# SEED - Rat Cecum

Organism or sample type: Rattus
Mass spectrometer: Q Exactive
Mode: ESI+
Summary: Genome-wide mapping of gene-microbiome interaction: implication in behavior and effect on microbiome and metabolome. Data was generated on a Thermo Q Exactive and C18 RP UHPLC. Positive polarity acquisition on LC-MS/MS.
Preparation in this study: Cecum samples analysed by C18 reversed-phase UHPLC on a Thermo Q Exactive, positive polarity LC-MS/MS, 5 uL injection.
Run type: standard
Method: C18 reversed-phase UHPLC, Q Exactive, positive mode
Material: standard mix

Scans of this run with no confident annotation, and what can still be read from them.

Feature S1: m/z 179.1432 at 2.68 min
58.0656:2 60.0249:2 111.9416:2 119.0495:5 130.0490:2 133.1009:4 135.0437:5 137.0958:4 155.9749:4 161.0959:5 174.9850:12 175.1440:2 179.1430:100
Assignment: Likely formula C12H18O ([M+H]+, ion C12H19O+).

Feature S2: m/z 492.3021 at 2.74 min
87.0441:100[C4H7O2+] 89.0598:15[C4H9O2+] 112.8796:6 113.0599:15[C6H9O2+] 131.0695:6[C6H11O3+] 133.0856:12[C6H13O3+] 185.8072:8
Assignment: [M+NH4]+ of C20H42O12; a weak lead is OCCOCCOCCOCCOCCOOCCOCCOCCOCCOCCO or something close to it. Likely class: Organooxygen compounds. Confidence 0.52.
Ranked candidates for C20H42O12 [M+NH4]+: OCCOCCOCCOCCOCCOOCCOCCOCCOCCOCCO: 20% | other: 80%

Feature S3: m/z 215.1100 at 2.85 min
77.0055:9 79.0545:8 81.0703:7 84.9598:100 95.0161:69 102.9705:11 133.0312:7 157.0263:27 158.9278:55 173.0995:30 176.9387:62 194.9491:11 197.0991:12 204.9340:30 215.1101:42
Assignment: Precursor loses H2O to 197.0991, C2H2O to 173.0995. Fragments with one fitting formula: 81.0703 C6H9+, 79.0545 C6H7+.
